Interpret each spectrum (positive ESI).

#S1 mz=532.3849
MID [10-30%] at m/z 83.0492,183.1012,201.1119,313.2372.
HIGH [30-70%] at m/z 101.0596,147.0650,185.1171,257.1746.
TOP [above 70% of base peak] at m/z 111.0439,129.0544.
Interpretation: Formula candidates: C28H54NO8+ (90% of fragment height). Fragments with one fitting formula: 147.0650 C6H11O4+, 129.0544 C6H9O3+, 111.0439 C6H7O2+, 101.0596 C5H9O2+, 83.0492 C5H7O+. It comes off at 7.7 min.

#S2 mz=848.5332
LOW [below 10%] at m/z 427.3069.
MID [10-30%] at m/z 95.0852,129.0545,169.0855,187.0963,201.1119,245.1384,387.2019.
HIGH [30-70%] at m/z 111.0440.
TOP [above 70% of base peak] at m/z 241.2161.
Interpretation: Fragments with one fitting formula: 129.0545 C6H9O3+, 111.0440 C6H7O2+, 95.0852 C7H11+. It comes off at 7.8 min.

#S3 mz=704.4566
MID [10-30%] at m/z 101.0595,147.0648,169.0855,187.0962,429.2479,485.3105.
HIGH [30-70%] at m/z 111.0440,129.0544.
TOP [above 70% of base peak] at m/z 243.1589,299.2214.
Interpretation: Tentative composition C36H66NO12+. It comes off at 7.9 min.
Peaks:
- 485.3105: C26H45O8+
- 429.2479: C22H37O8+
- 299.2214: C17H31O4+
- 243.1589: C13H23O4+
- 187.0962: C9H15O4+
- 169.0855: C9H13O3+
- 147.0648: C6H11O4+
- 129.0544: C6H9O3+
- 111.0440: C6H7O2+
- 101.0595: C5H9O2+

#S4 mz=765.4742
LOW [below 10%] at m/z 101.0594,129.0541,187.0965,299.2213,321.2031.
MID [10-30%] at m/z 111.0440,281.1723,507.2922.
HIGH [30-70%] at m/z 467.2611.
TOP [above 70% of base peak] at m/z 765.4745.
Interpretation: C40H70NaO12+; most likely C40H70O12 as [M+Na]+. No structure assigned. It comes off at 8.4 min.
Peaks:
- 765.4745: precursor
- 507.2922: C26H44NaO8+
- 467.2611: C23H40NaO8+
- 321.2031: C17H30NaO4+
- 299.2213: C17H31O4+
- 281.1723: C14H26NaO4+
- 187.0965: C9H15O4+
- 129.0541: C6H9O3+
- 111.0440: C6H7O2+
- 101.0594: C5H9O2+

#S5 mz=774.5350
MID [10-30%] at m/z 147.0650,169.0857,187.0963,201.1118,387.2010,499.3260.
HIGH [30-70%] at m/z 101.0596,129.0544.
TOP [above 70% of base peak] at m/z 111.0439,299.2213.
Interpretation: Tentative composition C41H76NO12+. It comes off at 8.4 min.
Peaks:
- 499.3260: C27H47O8+
- 387.2010: C19H31O8+
- 299.2213: C17H31O4+
- 201.1118: C10H17O4+
- 187.0963: C9H15O4+
- 169.0857: C9H13O3+
- 147.0650: C6H11O4+
- 129.0544: C6H9O3+
- 111.0439: C6H7O2+
- 101.0596: C5H9O2+

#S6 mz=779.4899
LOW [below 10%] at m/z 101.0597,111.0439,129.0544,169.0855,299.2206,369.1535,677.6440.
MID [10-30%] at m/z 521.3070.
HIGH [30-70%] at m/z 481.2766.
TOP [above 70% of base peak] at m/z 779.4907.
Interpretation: Fragments with one fitting formula: 129.0544 C6H9O3+, 111.0439 C6H7O2+, 101.0597 C5H9O2+. It comes off at 8.5 min.

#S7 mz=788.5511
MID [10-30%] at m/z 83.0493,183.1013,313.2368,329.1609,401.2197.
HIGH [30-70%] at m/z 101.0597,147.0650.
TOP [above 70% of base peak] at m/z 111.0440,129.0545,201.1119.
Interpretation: C42H78NO12+; most likely C42H74O12 as [M+NH4]+. No structure assigned. It comes off at 8.5 min.
Peaks:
- 401.2197: C23H31NO5+•
- 329.1609: C19H23NO4+•
- 313.2368: C18H33O4+
- 201.1119: C10H17O4+
- 183.1013: C10H15O3+
- 147.0650: C6H11O4+
- 129.0545: C6H9O3+
- 111.0440: C6H7O2+
- 101.0597: C5H9O2+
- 83.0493: C5H7O+

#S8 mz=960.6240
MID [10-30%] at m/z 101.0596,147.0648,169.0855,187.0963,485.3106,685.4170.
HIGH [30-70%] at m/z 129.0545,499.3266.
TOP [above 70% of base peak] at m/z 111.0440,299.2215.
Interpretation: Fragments with one fitting formula: 147.0648 C6H11O4+, 129.0545 C6H9O3+, 111.0440 C6H7O2+, 101.0596 C5H9O2+. It comes off at 8.5 min.

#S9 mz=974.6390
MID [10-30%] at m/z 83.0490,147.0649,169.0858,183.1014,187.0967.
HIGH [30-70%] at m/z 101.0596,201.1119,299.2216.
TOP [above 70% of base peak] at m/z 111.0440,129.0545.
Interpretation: Fragments with one fitting formula: 169.0858 C9H13O3+, 147.0649 C6H11O4+, 129.0545 C6H9O3+, 111.0440 C6H7O2+, 101.0596 C5H9O2+, 83.0490 C5H7O+. It comes off at 8.5 min.

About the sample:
Species named by the depositors: Homo sapiens
Mass spectrometer: Q Exactive
Setting: house
Extract: ethanol
Material: surface swab
Study: Homechem LCMS data
